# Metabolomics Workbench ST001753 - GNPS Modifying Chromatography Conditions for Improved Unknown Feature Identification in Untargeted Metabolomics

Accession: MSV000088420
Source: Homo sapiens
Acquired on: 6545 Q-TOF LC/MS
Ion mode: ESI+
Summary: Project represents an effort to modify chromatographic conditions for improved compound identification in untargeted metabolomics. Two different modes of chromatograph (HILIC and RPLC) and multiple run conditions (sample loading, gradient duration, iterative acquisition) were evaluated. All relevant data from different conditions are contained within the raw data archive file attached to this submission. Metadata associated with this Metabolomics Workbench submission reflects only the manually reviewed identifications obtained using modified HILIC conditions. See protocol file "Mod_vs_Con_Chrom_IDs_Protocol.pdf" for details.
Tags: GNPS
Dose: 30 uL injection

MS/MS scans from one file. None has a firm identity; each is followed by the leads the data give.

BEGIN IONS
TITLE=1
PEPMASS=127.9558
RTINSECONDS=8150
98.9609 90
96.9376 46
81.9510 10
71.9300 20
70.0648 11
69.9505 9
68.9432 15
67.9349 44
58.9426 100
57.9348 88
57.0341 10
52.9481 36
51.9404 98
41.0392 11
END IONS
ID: Likely inorganic or metal-containing ion.

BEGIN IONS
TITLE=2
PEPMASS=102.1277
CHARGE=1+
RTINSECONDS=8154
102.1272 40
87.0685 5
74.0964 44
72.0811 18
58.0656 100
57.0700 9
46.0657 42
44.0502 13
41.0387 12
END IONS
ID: Likely Triethylamine, CCN(CC)CC (C6H15N, [M+H]+). Class: Organonitrogen compounds.
Chance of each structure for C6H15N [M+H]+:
80% Triethylamine, CCN(CC)CC
20% none of these
Annotated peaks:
41.0387 = C3H5+ loss of C3H11N
44.0502 = C2H6N+ loss of C4H10
46.0657 = C2H8N+ loss of C4H8
57.0700 = C4H9+ loss of C2H7N
58.0656 = C3H8N+ loss of C3H8
72.0811 = C4H10N+ loss of C2H6
74.0964 = C4H12N+ loss of C2H4
102.1272 = precursor

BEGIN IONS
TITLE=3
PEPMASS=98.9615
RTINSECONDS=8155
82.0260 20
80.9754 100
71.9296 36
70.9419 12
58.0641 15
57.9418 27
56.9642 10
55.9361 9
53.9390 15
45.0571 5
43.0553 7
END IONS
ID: Likely inorganic or metal-containing ion.

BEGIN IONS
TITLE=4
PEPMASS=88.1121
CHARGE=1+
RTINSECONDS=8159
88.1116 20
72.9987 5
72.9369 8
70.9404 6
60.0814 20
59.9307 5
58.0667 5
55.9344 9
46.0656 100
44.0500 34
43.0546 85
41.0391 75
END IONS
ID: Likely formula C5H13N ([M+H]+, ion C5H14N+). Class: Organonitrogen compounds.
Chance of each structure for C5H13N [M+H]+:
16% N-ethylpropan-1-amine, CCCNCC
8% N,N-dimethylpropan-1-amine, CCCN(C)C
4% N-ethylpropan-2-amine, CCNC(C)C
3% methanidyl-methyl-propan-2-ylazanium, [CH2-][NH+](C)C(C)C
69% none of these
Annotated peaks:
41.0391 = C3H5+ loss of C2H9N
43.0546 = C3H7+ loss of C2H7N
44.0500 = C2H6N+ loss of C3H8
46.0656 = C2H8N+ loss of C3H6
60.0814 = C3H10N+ loss of C2H4
88.1116 = precursor

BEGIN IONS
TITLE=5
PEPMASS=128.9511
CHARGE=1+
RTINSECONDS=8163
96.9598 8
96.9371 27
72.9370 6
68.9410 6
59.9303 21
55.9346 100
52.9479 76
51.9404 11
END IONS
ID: Likely inorganic or metal-containing ion.

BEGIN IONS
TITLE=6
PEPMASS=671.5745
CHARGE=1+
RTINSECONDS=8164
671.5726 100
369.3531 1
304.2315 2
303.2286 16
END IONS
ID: A weak lead: CE 18:2, C45H76O2, [M+Na]+.
Annotated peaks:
303.2286 = C18H32NaO2+
671.5726 = precursor

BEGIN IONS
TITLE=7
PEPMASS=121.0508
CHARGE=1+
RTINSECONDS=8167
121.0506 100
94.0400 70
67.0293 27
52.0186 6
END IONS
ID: Likely Purine, c1ncc2nc[nH]c2n1 (C5H4N4, [M+H]+).
Chance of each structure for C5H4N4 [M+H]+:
86% Purine, c1ncc2nc[nH]c2n1
14% none of these
Annotated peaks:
52.0186 = C3H2N+ loss of C2H3N3
67.0293 = C3H3N2+ loss of C2H2N2
94.0400 = C4H4N3+ loss of HCN
121.0506 = precursor

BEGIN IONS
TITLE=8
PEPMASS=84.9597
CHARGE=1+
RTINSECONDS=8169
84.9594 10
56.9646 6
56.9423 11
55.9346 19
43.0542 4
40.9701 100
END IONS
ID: Likely inorganic or metal-containing ion.

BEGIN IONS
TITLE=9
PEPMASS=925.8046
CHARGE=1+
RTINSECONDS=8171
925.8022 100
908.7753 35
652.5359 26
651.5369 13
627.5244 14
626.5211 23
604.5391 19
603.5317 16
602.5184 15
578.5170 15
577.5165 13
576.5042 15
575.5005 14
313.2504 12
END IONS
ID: Mass differences fit NH3 to 908.7753.

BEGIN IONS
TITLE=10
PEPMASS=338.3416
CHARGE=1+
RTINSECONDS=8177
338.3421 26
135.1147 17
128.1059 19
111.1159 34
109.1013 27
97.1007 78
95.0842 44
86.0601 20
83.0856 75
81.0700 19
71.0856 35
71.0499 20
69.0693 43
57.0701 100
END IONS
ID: A weak lead: FA 22:1 amide, C22H43NO, [M+H]+. This scan alone may not settle the call.
Annotated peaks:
57.0701 = C4H9+
69.0693 = C5H9+
71.0499 = C4H7O+
71.0856 = C5H11+
81.0700 = C6H9+
83.0856 = C6H11+
86.0601 = C4H8NO+
97.1007 = C7H13+
109.1013 = C8H13+
111.1159 = C8H15+
128.1059 = C7H14NO+
338.3421 = precursor

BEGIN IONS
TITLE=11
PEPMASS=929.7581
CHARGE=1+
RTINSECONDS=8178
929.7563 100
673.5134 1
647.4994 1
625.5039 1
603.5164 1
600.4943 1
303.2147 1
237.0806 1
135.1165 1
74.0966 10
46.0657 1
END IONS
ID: Ion formula C59H102NaO6+; adduct and structure open. This ion alone may not settle the call.

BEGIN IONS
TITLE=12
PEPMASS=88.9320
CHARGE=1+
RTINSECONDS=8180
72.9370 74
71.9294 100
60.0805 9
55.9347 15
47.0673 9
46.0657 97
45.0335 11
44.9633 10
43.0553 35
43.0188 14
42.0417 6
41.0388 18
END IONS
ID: Reads as iron adduct ion (FeHO2+).

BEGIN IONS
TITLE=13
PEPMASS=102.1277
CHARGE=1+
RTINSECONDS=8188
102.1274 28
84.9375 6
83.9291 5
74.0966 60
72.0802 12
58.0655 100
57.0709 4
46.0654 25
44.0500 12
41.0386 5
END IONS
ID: Likely Triethylamine, CCN(CC)CC (C6H15N, [M+H]+). Class: Organonitrogen compounds.
Chance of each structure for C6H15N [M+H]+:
80% Triethylamine, CCN(CC)CC
20% none of these
Annotated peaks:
41.0386 = C3H5+ loss of C3H11N
44.0500 = C2H6N+ loss of C4H10
46.0654 = C2H8N+ loss of C4H8
58.0655 = C3H8N+ loss of C3H8
72.0802 = C4H10N+ loss of C2H6
74.0966 = C4H12N+ loss of C2H4
102.1274 = precursor

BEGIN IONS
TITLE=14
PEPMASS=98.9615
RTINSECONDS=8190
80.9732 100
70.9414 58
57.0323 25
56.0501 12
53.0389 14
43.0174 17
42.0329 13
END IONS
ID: Likely inorganic or metal-containing ion.

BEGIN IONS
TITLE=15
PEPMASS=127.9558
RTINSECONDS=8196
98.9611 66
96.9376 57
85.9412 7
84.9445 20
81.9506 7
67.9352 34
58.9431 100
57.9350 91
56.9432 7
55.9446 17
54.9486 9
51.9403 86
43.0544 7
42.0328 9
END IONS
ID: Likely inorganic or metal-containing ion.

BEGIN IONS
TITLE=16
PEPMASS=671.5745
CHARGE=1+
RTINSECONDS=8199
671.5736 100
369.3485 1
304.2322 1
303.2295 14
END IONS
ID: A weak lead: CE 18:2, C45H76O2, [M+Na]+.
Annotated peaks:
303.2295 = C18H32NaO2+
671.5736 = precursor

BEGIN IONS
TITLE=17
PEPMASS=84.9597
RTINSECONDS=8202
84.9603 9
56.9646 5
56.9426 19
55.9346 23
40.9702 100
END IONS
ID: Likely inorganic or metal-containing ion.

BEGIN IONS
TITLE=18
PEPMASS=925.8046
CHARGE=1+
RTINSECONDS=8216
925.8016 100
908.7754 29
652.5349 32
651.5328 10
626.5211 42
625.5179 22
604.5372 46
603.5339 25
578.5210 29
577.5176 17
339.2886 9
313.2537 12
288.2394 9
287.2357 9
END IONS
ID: Ion formula C59H106NO6+; adduct and structure open. What was isolated is the M+1 isotope of that ion.

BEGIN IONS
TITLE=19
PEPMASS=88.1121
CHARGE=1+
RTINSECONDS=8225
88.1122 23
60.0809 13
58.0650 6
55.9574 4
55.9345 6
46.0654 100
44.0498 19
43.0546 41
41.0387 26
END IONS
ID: Likely formula C5H13N ([M+H]+, ion C5H14N+). Class: Organonitrogen compounds.
Chance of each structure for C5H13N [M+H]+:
16% N-ethylpropan-1-amine, CCCNCC
8% N,N-dimethylpropan-1-amine, CCCN(C)C
4% N-ethylpropan-2-amine, CCNC(C)C
3% methanidyl-methyl-propan-2-ylazanium, [CH2-][NH+](C)C(C)C
69% none of these
Annotated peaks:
41.0387 = C3H5+ loss of C2H9N
43.0546 = C3H7+ loss of C2H7N
44.0498 = C2H6N+ loss of C3H8
46.0654 = C2H8N+ loss of C3H6
58.0650 = C3H8N+ loss of C2H6
60.0809 = C3H10N+ loss of C2H4
88.1122 = precursor

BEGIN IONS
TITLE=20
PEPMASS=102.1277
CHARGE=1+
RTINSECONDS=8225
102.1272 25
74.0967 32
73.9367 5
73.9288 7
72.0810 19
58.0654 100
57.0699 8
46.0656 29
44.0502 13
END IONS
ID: Likely Triethylamine, CCN(CC)CC (C6H15N, [M+H]+). Class: Organonitrogen compounds.
Chance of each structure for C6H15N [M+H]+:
80% Triethylamine, CCN(CC)CC
20% none of these
Annotated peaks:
44.0502 = C2H6N+ loss of C4H10
46.0656 = C2H8N+ loss of C4H8
57.0699 = C4H9+ loss of C2H7N
58.0654 = C3H8N+ loss of C3H8
72.0810 = C4H10N+ loss of C2H6
74.0967 = C4H12N+ loss of C2H4
102.1272 = precursor

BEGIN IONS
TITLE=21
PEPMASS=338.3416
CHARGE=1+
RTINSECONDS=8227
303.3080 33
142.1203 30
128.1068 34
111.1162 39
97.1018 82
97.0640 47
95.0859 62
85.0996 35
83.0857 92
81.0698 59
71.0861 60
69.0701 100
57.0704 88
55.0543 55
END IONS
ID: Likely formula C22H43NO ([M+H]+, ion C22H44NO+). Class: Fatty Acyls.
Annotated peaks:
55.0543 = C4H7+
57.0704 = C4H9+
69.0701 = C5H9+
71.0861 = C5H11+
81.0698 = C6H9+
83.0857 = C6H11+
95.0859 = C7H11+
97.0640 = C6H9O+
97.1018 = C7H13+
111.1162 = C8H15+
128.1068 = C7H14NO+

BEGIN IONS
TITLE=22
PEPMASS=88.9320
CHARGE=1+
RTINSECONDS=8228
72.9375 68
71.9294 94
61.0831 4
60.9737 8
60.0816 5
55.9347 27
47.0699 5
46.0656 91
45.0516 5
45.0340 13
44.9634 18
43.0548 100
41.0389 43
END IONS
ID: Reads as iron adduct ion (FeHO2+).

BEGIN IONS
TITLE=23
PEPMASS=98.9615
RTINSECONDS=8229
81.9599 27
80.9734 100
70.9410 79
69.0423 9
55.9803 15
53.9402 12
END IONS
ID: Likely inorganic or metal-containing ion.

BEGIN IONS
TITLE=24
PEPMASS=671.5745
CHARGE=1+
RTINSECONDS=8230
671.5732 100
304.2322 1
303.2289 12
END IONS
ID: A weak lead: CE 18:2, C45H76O2, [M+Na]+.
Annotated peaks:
303.2289 = C18H32NaO2+
671.5732 = precursor

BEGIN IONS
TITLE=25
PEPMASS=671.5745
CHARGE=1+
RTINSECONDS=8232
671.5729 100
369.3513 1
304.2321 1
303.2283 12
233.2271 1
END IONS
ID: A weak lead: CE 18:2, C45H76O2, [M+Na]+.
Annotated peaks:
233.2271 = C17H29+
303.2283 = C18H32NaO2+
369.3513 = C27H45+
671.5729 = precursor

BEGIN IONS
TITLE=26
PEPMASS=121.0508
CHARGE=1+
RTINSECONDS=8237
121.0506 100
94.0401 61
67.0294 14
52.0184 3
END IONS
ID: Likely Purine, c1ncc2nc[nH]c2n1 (C5H4N4, [M+H]+).
Chance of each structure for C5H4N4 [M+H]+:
86% Purine, c1ncc2nc[nH]c2n1
14% none of these
Annotated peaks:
52.0184 = C3H2N+ loss of C2H3N3
67.0294 = C3H3N2+ loss of C2H2N2
94.0401 = C4H4N3+ loss of HCN
121.0506 = precursor

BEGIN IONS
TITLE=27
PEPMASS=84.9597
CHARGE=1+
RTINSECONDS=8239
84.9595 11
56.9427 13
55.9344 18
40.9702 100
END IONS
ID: Likely inorganic or metal-containing ion.

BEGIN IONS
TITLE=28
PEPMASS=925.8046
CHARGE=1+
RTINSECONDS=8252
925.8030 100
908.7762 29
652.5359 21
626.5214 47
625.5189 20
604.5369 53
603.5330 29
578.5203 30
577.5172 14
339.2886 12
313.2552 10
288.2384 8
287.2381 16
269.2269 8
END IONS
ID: Ion formula C59H106NO6+; adduct and structure open. What was isolated is the M+1 isotope of that ion.

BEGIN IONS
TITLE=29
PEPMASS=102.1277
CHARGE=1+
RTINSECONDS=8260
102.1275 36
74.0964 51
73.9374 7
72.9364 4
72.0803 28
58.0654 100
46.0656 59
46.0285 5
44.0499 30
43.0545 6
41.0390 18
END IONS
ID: Likely Triethylamine, CCN(CC)CC (C6H15N, [M+H]+). Class: Organonitrogen compounds.
Chance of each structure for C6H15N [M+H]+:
80% Triethylamine, CCN(CC)CC
20% none of these
Annotated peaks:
41.0390 = C3H5+ loss of C3H11N
43.0545 = C3H7+ loss of C3H9N
44.0499 = C2H6N+ loss of C4H10
46.0656 = C2H8N+ loss of C4H8
58.0654 = C3H8N+ loss of C3H8
72.0803 = C4H10N+ loss of C2H6
74.0964 = C4H12N+ loss of C2H4
102.1275 = precursor
